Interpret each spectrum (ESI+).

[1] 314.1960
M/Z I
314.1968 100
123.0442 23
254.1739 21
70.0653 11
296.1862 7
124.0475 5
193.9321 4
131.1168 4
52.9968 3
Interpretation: Ion formula C16H28NO5+; adduct and structure open. This scan alone may not settle the call. RT = 3.1 min.
Assigned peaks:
314.1968 precursor
296.1862 C16H26NO4+ loss of H2O
123.0442 C7H7O2+
70.0653 C4H8N+

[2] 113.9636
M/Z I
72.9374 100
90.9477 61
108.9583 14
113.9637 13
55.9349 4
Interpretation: Likely iron adduct ion: FeC2H4NO+. RT = 3.1 min

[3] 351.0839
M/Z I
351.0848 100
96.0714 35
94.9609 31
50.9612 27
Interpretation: Tentative composition C18H16NaO6+. RT = 3.1 min

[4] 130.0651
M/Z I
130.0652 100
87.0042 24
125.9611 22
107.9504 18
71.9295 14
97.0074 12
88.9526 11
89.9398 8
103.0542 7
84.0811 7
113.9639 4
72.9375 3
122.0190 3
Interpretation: Tentative composition C9H8N+. Some main peaks are unassigned, so the spectrum may be mixed. RT = 3.1 min

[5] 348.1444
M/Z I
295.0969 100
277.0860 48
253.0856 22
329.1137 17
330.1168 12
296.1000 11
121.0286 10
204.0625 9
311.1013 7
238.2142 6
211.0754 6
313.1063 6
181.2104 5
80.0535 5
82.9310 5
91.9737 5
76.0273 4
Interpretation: C18H22NO6+; most likely C18H18O6 as [M+NH4]+. No structure assigned. RT = 3.1 min.
Assigned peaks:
313.1063 C18H17O5+ loss of H2O + NH3
295.0969 C18H15O4+ loss of 2 H2O + NH3
277.0860 C18H13O3+ loss of H9NO3
253.0856 C16H13O3+ loss of C2H9NO3
211.0754 C14H11O2+
121.0286 C7H5O2+
Ranked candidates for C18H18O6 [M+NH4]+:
O=C(O)CCc1ccc(O)c(-c2cc(CCC(=O)O)ccc2O)c1 0.12
not listed 0.88

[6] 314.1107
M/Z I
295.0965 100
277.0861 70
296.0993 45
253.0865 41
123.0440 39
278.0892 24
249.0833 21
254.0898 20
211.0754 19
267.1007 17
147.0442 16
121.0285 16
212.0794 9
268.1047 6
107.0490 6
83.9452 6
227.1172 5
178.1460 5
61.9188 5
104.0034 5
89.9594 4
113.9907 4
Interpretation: Tentative composition C18H17O5+. The selected precursor is its M+1 isotope peak. RT = 3.1 min

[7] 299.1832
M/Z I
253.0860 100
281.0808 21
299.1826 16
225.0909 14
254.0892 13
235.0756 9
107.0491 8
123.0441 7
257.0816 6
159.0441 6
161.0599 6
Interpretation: Unknown. RT = 3.2 min

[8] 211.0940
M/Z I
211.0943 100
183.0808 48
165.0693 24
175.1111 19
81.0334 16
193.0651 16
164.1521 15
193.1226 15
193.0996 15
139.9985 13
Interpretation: Ion formula C9H16NaO4+; adduct and structure open. This scan alone may not settle the call. RT = 3.2 min

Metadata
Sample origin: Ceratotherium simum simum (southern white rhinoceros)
Acquired on: Q Exactive
Sample: extract: methanol-water (1:1); latitude and longitude as deposited: 32.88 N, 117.23 W; sex: female; material: feces; setting: zoo; method: C18 reverse phase, positive ESI, Q Exactive; health: healthy
Project: SD Zoo - Rhino fecal samples 2019
MassIVE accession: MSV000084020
